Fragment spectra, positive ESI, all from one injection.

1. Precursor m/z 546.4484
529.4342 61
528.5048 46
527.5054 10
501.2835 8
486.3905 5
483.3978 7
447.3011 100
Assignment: Best ion formula, uncertain: C34H60NO4+. This scan alone may not settle the call. Some main peaks are unassigned, so the spectrum may be mixed. RT = 3772 s

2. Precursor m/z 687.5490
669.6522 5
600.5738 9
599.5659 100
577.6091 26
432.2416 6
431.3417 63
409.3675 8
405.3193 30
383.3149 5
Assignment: Composition C41H76NaO6+; not identified further. This scan alone may not settle the call. RT = 3801 s

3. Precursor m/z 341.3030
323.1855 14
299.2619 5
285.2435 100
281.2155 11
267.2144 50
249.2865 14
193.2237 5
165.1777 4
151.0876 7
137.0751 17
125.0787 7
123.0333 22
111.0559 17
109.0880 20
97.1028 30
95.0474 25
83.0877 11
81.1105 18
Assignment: Composition C21H41O3+; not identified further. This scan alone may not settle the call. Some main peaks are unassigned, so the spectrum may be mixed. RT = 3826 s

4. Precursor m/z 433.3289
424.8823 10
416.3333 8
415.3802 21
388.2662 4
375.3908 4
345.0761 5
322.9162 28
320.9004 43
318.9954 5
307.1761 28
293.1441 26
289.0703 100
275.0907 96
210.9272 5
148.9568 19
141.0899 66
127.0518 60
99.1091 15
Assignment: Best ion formula, uncertain: C27H45O4+. Some main peaks are unassigned, so the spectrum may be mixed. RT = 3783 s

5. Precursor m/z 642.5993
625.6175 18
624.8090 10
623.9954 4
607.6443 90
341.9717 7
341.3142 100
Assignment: Composition C39H80NO5+; not identified further. This scan alone may not settle the call. Some main peaks are unassigned, so the spectrum may be mixed. RT = 3813 s

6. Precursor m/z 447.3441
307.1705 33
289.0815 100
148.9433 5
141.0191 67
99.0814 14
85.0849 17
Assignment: Best ion formula, uncertain: C28H47O4+. This scan alone may not settle the call. Some main peaks are unassigned, so the spectrum may be mixed. RT = 3758 s

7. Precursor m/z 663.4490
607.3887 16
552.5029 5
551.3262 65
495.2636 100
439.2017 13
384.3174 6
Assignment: [M+H]+ of C42H63O4P, probably Tris(2,4-di-tert-butylphenyl)phosphate, CC(C)(C)c1ccc(OP(=O)(Oc2ccc(C(C)(C)C)cc2C(C)(C)C)Oc2ccc(C(C)(C)C)cc2C(C)(C)C)c(C(C)(C)C)c1. Likely class: Organic phosphoric acids and derivatives. RT = 3788 s.
Chance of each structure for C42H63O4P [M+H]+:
- 0.79 Tris(2,4-di-tert-butylphenyl)phosphate, CC(C)(C)c1ccc(OP(=O)(Oc2ccc(C(C)(C)C)cc2C(C)(C)C)Oc2ccc(C(C)(C)C)cc2C(C)(C)C)c(C(C)(C)C)c1
- 0.04 tris(3,5-ditert-butylphenyl) phosphate, CC(C)(C)c1cc(OP(=O)(Oc2cc(C(C)(C)C)cc(C(C)(C)C)c2)Oc2cc(C(C)(C)C)cc(C(C)(C)C)c2)cc(C(C)(C)C)c1
- 0.17 other
Fragment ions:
- m/z 439.2017 C26H32O4P+
- m/z 495.2636 C30H40O4P+ (C12H24 lost)
- m/z 551.3262 C34H48O4P+ (C8H16 lost)
- m/z 607.3887 C38H56O4P+ (C4H8 lost)

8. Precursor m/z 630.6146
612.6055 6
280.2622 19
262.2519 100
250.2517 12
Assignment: Tentatively the lipid Cer 42:2;O2 (C42H81NO3, [M+H-H2O]+). RT = 3774 s.
Fragment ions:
- m/z 250.2517 C17H32N+
- m/z 262.2519 C18H32N+
- m/z 280.2622 C18H34NO+
- m/z 612.6055 C42H78NO+ (H2O lost)

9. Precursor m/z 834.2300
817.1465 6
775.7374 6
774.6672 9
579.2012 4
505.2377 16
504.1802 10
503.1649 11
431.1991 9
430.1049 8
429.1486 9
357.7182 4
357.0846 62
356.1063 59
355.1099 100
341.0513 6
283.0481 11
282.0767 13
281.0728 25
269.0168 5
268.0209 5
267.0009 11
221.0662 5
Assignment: Reads as siloxane background ion. This scan alone may not settle the call. RT = 3822 s

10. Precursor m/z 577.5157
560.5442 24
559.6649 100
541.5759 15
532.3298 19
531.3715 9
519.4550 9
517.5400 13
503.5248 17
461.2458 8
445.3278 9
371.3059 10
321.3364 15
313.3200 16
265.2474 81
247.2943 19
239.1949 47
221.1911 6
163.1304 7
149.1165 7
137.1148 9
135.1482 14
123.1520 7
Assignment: Composition C37H69O4+; not identified further. This scan alone may not settle the call. Some main peaks are unassigned, so the spectrum may be mixed. RT = 3809 s

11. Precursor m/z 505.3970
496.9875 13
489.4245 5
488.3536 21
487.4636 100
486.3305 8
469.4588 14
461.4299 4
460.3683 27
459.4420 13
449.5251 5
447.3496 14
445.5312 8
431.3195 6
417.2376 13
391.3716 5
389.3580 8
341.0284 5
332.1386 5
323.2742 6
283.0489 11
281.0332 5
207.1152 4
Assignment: Reads as siloxane background ion. This scan alone may not settle the call. RT = 3785 s

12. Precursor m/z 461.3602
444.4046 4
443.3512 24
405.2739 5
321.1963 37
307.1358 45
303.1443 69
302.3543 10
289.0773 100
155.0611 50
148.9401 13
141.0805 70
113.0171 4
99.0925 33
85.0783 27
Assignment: Composition C29H49O4+; not identified further. This scan alone may not settle the call. Some main peaks are unassigned, so the spectrum may be mixed. RT = 3770 s

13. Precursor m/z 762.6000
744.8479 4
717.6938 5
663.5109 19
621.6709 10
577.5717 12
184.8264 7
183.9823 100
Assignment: Best ion formula, uncertain: C42H85NO8P+. This scan alone may not settle the call. Some main peaks are unassigned, so the spectrum may be mixed. RT = 3791 s

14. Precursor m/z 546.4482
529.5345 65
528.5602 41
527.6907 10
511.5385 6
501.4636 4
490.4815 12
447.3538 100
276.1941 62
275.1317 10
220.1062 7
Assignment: Best ion formula, uncertain: C34H60NO4+. RT = 3835 s

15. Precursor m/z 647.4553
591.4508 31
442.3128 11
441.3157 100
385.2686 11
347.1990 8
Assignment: Composition C42H64O3P+; not identified further. This scan alone may not settle the call. RT = 3811 s

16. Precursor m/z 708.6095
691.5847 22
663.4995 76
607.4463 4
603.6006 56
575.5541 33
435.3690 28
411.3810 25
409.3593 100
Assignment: Composition C43H82NO6+; not identified further. This scan alone may not settle the call. Some main peaks are unassigned, so the spectrum may be mixed. RT = 3817 s

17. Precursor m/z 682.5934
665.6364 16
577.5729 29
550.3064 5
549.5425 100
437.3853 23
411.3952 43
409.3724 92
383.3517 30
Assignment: Composition C41H80NO6+; not identified further. This scan alone may not settle the call. RT = 3787 s

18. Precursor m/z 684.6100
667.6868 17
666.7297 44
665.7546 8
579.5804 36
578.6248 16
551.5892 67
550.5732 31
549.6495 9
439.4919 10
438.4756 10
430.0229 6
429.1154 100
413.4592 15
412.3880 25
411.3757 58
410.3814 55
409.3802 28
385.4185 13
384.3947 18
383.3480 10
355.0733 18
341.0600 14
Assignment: Best ion formula, uncertain: C41H82NO6+. RT = 3788 s

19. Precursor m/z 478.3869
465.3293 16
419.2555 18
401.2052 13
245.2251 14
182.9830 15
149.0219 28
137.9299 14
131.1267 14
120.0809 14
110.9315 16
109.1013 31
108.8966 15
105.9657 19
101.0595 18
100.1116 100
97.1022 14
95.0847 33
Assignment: Best ion formula, uncertain: C29H52NO4+. RT = 3806 s.
Fragment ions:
- m/z 95.0847 C7H11+
- m/z 100.1116 C6H14N+
- m/z 101.0595 C5H9O2+
- m/z 109.1013 C8H13+
- m/z 120.0809 C8H10N+
- m/z 149.0219 C8H5O3+
- m/z 245.2251 C18H29+

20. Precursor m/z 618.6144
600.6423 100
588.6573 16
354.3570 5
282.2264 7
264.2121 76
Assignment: Composition C41H80NO2+; not identified further. This scan alone may not settle the call. Some main peaks are unassigned, so the spectrum may be mixed. RT = 3797 s

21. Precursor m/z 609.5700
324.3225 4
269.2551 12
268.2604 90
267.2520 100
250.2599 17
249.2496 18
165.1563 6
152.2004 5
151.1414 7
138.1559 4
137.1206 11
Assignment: Best ion formula, uncertain: C39H75O4+. The selected precursor is its M+2 isotope peak. RT = 3825 s

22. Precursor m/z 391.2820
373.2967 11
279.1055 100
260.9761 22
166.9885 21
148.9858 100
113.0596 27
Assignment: Best ion formula, uncertain: C24H39O4+. Some main peaks are unassigned, so the spectrum may be mixed. RT = 3777 s

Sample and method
Sample origin: Mus musculus
MS platform: LTQ Orbitrap Velos
Study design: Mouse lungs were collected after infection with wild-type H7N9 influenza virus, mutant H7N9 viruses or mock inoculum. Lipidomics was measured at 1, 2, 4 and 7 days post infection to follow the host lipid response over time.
Sample metadata: method: lipidomics LC-MS/MS positive mode, LTQ Orbitrap Velos; time: 1 days; material: lung
Study: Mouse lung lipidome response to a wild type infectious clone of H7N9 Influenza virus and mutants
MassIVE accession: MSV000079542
